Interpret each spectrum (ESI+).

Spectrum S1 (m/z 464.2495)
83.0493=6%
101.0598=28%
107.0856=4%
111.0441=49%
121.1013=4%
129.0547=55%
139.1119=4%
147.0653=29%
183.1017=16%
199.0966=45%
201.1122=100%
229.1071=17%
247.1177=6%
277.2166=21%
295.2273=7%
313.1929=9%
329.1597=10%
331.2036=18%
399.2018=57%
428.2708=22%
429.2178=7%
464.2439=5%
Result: Main product ions: 399.2018 C20H31O8+, 201.1122 C10H17O4+, 111.0441 C6H7O2+. C21H38NO10+; most likely C21H34O10 as [M+NH4]+. No structure assigned. (p = 0.89). Eluted at 8.4 min.

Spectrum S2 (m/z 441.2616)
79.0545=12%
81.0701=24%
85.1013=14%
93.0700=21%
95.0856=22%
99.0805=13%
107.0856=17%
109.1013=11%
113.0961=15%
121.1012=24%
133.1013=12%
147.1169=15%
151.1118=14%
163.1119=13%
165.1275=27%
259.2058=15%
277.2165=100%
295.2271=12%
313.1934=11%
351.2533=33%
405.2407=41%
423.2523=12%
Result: Losses from the precursor: H2O to 423.2523, 2 H2O to 405.2407. Fragments with one fitting formula: 165.1275 C11H17O+, 121.1012 C9H13+, 81.0701 C6H9+. Ranked ion formulas (unconfirmed): C25H38NaO5+ 0.12. Eluted at 8.4 min.

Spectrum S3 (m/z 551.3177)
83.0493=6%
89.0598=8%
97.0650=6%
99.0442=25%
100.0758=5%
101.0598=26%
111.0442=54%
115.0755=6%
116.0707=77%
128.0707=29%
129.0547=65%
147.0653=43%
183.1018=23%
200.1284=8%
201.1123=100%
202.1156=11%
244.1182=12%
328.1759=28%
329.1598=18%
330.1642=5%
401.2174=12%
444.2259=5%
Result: Ranked ion formulas (unconfirmed): C25H47N2O11+ 0.80. Under C25H47N2O11+: fragments: 201.1123 C10H17O4+, 116.0707 C5H10NO2+, 111.0442 C6H7O2+. Eluted at 8.4 min.

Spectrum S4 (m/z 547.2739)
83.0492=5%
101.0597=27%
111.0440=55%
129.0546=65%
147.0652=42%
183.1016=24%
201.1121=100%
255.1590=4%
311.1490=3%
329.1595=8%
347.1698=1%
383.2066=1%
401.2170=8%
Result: Peaks explained: 201.1121 C10H17O4+, 111.0440 C6H7O2+. C26H43O12+; most likely C26H42O12 as [M+H]+. No structure assigned. (p = 0.86). Eluted at 9.3 min.
Chance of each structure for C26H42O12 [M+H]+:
  O=C(O)CCCCC(=O)OCCCCOC(=O)CCCCC(=O)OCCCCOC(=O)CCCCC(=O)O (in silico) (16%)
  something else (84%)

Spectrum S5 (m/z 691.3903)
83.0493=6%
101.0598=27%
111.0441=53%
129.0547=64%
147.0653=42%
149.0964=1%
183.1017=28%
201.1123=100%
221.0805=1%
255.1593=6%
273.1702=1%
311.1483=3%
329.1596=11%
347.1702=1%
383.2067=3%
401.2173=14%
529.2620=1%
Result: Best ion formula, uncertain: C34H59O14+. Another ion of the same compound would help confirm this. (p = 0.90). Eluted at 9.7 min.

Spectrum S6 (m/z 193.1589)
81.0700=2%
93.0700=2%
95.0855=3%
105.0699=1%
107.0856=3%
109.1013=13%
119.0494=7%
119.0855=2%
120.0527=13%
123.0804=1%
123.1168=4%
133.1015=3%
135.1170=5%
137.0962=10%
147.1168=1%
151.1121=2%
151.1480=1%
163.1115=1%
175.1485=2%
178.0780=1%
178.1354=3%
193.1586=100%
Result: Losses from the precursor: H2O to 175.1485, C3H6 to 151.1121, C4H8 to 137.0962. Peaks explained: 137.0962 C9H13O+, 109.1013 C8H13+. Composition C13H21O+; not identified further. (p = 1.00). Eluted at 10.6 min.

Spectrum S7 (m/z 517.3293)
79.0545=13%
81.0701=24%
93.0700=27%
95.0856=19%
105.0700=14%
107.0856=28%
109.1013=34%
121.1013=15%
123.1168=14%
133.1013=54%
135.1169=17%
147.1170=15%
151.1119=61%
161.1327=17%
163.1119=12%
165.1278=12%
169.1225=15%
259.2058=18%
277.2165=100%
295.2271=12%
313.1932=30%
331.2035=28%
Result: Ranked ion formulas (unconfirmed): C27H50O7P+ 0.57. Top candidate: [M+H]+ of C27H49O7P. Under C27H50O7P+: fragment formulas: 277.2165 C18H29O2+, 151.1119 C10H15O+, 133.1013 C10H13+. Eluted at 10.7 min.

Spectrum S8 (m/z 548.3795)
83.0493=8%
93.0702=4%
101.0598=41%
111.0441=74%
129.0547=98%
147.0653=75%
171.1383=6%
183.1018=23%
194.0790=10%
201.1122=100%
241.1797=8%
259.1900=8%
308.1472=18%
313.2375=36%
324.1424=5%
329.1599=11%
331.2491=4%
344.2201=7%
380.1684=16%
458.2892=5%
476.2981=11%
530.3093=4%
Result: Assigned ions: 201.1122 C10H17O4+, 147.0653 C6H11O4+. [M+NH4]+ of C28H50O9; a weak lead is CCCCOC(=O)CCCCCOC(=O)CCCCCOC(=O)CCCCCOC(=O)CCCCCO or something close to it. (p = 0.50). Eluted at 10.8 min.

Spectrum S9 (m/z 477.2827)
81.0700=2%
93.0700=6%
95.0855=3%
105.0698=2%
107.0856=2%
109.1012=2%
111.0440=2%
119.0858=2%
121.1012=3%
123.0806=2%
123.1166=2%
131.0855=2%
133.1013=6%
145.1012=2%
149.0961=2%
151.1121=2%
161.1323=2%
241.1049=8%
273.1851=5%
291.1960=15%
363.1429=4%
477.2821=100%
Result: Main product ions: 291.1960 C18H27O3+, 241.1049 C10H18NaO5+. Best ion formula, uncertain: C25H42NaO7+. (p = 0.57). Eluted at 10.8 min.
Chance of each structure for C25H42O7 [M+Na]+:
  GEX1Q1, COC(C(C)O)C(C)C1OC1(C)CC(C)C=CC=C(C)C1OC(CC(=O)O)CC(O)C1C (17%)
  something else (83%)

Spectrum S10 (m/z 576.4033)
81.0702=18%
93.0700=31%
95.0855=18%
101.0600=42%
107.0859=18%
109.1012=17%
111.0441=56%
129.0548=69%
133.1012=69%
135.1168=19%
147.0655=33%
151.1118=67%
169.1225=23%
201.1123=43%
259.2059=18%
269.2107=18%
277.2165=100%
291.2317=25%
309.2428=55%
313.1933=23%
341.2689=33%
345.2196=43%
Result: Peaks explained: 277.2165 C18H29O2+, 133.1012 C10H13+. Best ion formula, uncertain: C30H59NO7P+. (p = 0.57). Eluted at 11.1 min.

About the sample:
Source given for the study: environmental samples
Instrument: Q Exactive
Study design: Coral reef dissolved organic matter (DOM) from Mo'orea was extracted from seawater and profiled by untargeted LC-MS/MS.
Setting: coral reef, Mo'orea
Method: Q Exactive LC-MS/MS, PPL extract
Material: seawater DOM (PPL extract)
Data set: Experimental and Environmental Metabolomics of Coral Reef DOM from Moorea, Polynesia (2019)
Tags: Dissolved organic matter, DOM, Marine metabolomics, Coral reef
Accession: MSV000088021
